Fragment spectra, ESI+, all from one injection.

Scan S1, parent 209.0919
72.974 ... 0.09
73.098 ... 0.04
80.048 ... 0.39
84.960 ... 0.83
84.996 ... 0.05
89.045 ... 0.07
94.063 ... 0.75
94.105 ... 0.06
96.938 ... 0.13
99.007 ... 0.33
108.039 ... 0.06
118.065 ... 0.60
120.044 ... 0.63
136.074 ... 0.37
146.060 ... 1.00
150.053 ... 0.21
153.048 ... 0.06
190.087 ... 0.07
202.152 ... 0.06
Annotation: Tentatively Kynurenine, Nc1ccccc1C(=O)CC(N)C(=O)O or a related isomer (C10H12N2O3, [M+H]+). Elutes at 195 s.

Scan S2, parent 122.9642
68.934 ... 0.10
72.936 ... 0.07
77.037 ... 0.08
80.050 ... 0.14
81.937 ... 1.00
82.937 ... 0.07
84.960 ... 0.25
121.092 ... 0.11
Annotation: Reads as inorganic or metal-containing ion. Estimated probability 0.80. Elutes at 198 s.

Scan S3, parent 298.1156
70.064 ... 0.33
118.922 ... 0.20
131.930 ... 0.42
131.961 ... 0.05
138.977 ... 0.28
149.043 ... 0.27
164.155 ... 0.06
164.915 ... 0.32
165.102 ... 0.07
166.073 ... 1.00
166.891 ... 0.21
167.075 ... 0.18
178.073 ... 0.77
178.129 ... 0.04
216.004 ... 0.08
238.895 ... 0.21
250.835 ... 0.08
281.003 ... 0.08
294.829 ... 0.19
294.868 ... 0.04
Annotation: Precursor loses C5H8O4 to 166.073. Fragments with one fitting formula: 70.064 C4H8N+. Often a marker: 70.064 (proline immonium); isomers are possible. No confident formula. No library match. Elutes at 193 s.

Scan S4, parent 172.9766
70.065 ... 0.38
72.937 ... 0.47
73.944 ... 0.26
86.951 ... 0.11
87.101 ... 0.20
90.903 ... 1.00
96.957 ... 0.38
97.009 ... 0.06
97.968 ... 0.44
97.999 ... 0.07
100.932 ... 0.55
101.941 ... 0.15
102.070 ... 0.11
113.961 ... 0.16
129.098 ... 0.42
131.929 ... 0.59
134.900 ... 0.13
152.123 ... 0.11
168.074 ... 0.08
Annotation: Reads as inorganic or metal-containing ion. Estimated probability 0.65. Elutes at 193 s.

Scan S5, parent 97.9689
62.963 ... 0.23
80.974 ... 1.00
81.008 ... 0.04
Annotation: Reads as inorganic or metal-containing ion. This scan alone may not settle the call. Estimated probability 0.78. Elutes at 184 s.

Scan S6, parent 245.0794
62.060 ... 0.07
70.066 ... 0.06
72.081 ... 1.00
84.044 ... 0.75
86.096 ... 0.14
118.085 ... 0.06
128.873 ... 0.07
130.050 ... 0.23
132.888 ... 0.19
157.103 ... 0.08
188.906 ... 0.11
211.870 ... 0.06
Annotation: Fragments with one fitting formula: 86.096 C5H12N+, 84.044 C4H6NO+, 72.081 C4H10N+, 70.066 C4H8N+, 62.060 C2H8NO+. Often a marker: 84.044 (glutamate or glutamine fragment); isomers are possible. Tentative formulas, best first: C8H14N4O3P+ (55% of fragment height). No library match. Elutes at 198 s.

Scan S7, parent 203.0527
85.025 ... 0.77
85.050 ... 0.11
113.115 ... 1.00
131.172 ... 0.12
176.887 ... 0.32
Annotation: Ion formula probably C6H12NaO6+. Much of the strong signal is not assigned to this ion. Elutes at 184 s.

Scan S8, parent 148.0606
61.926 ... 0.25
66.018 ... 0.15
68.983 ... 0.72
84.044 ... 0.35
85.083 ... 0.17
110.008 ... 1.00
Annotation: Composition C5H10NO4+; not identified further. Much of the strong signal is not assigned to this ion. Elutes at 187 s.

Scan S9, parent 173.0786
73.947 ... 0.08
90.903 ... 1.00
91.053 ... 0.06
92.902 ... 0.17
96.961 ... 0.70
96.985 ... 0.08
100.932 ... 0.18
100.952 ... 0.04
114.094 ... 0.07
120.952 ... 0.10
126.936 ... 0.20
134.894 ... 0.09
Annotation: Reads as inorganic or metal-containing ion. This scan alone may not settle the call. Estimated probability 0.78. Elutes at 196 s.

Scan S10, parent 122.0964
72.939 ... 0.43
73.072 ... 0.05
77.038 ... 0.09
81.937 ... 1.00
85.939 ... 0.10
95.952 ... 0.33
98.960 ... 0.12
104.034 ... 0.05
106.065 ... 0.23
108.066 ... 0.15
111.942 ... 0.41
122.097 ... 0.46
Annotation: C8H12N+; most likely C8H11N as [M+H]+. No structure assigned. Much of the strong signal is not assigned to this ion. Elutes at 187 s.

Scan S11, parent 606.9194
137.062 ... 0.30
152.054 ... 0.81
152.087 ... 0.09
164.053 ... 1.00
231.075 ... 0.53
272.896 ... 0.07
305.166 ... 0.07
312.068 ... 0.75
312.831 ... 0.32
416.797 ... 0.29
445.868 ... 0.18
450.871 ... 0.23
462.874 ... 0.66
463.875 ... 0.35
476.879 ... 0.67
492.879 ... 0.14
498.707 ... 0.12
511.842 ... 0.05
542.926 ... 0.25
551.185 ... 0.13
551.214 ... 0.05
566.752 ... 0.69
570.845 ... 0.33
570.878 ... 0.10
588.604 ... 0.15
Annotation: Reads as inorganic or metal-containing ion. Estimated probability 0.65. Elutes at 182 s.

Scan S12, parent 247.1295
72.080 ... 1.00 <C4H10N+ (C6H9NO5 lost)>
83.086 ... 0.12 <C6H11+ (C4H8N2O5 lost)>
84.045 ... 0.51 <C4H6NO+ (C6H13NO4 lost)>
98.061 ... 0.25 <C5H8NO+ (C5H11NO4 lost)>
102.054 ... 0.09 <C4H8NO2+ (C6H11NO3 lost)>
111.867 ... 0.10
132.014 ... 0.07
156.081 ... 0.11
156.101 ... 0.12
159.012 ... 0.14
188.906 ... 0.13
220.129 ... 0.04
231.861 ... 0.08
Annotation: Likely Val-Glu, CC(C)C(N)C(=O)NC(CCC(=O)O)C(=O)O or a close isomer (C10H18N2O5, [M+H]+). Estimated probability 0.73. Elutes at 195 s.
Chance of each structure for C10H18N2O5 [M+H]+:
  gamma-glutamylvaline, CC(C)C(NC(=O)CCC(N)C(=O)O)C(=O)O, p=26%
  Val-Glu, CC(C)C(N)C(=O)NC(CCC(=O)O)C(=O)O, p=24%
  4-amino-5-[[(1S)-1-carboxybutyl]amino]-5-oxopentanoic acid, CCCC(NC(=O)C(N)CCC(=O)O)C(=O)O, p=3%
  something else, p=47%

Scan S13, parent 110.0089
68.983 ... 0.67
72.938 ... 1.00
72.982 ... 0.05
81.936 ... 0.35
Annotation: Reads as inorganic or metal-containing ion. Estimated probability 0.80. Elutes at 190 s.

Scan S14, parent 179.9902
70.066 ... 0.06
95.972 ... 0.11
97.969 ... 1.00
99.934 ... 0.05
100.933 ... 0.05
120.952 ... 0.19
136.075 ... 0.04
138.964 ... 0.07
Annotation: Reads as inorganic or metal-containing ion. Estimated probability 0.80. Elutes at 193 s.

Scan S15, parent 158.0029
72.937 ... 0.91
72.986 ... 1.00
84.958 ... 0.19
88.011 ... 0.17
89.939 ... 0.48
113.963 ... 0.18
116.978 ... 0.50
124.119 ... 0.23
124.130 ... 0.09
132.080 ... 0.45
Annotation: Reads as inorganic or metal-containing ion. Estimated probability 0.65. Elutes at 198 s.

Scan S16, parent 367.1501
103.037 ... 0.19
144.082 ... 0.68
150.934 ... 0.21
156.080 ... 0.17 <C11H10N+>
160.071 ... 0.21
168.078 ... 0.19 <C9H12O3+•>
173.984 ... 0.21
182.061 ... 0.22 <C12H8NO+ (C5H15NO6 lost)>
184.072 ... 0.16 <C9H12O4+•>
188.068 ... 0.79
196.074 ... 0.15 <C10H12O4+•>
197.081 ... 0.24 <C10H13O4+ (C7H10N2O3 lost)>
198.053 ... 0.24
198.090 ... 0.22
198.918 ... 0.16
199.063 ... 0.20 <C12H9NO2+•>
200.067 ... 0.16 <C9H12O5+•>
201.099 ... 0.25
203.080 ... 0.17
212.106 ... 0.30 <C14H14NO+ (C3H9NO6 lost)>
221.077 ... 0.15 <C7H13N2O6+ (C10H10O lost)>
222.090 ... 0.19 <C15H12NO+ (C2H11NO6 lost)>
225.074 ... 0.36
225.103 ... 0.31 <C14H13N2O+ (C3H10O6 lost)>
230.081 ... 1.00 <C13H12NO3+ (C4H11NO4 lost)>
242.934 ... 0.15
247.104 ... 0.19
248.109 ... 0.27
262.104 ... 0.25
276.119 ... 0.15
294.126 ... 0.34
315.101 ... 0.23
328.831 ... 0.40
333.113 ... 0.30
349.139 ... 0.15 <C17H21N2O6+ (H2O lost)>
367.149 ... 0.14 <precursor>
Annotation: Ion formula probably C17H23N2O7+. Estimated probability 0.60. Elutes at 192 s.
Chance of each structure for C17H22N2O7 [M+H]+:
  1-beta-D-Glucopyranosyl-L-tryptophan, NC(Cc1cn(C2OC(CO)C(O)C(O)C2O)c2ccccc12)C(=O)O, p=5%
  Tryptophan 2-C-mannoside, NC(Cc1c(C2OC(CO)C(O)C(O)C2O)[nH]c2ccccc12)C(=O)O, p=5%
  something else, p=90%

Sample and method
Organism or sample type: Homo sapiens
Mass spectrometer: 6540 Q-TOF LC/MS
Material: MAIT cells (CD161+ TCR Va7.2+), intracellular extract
Time: 16 h
Treatment: anti-CD3/CD28 antibodies
Study: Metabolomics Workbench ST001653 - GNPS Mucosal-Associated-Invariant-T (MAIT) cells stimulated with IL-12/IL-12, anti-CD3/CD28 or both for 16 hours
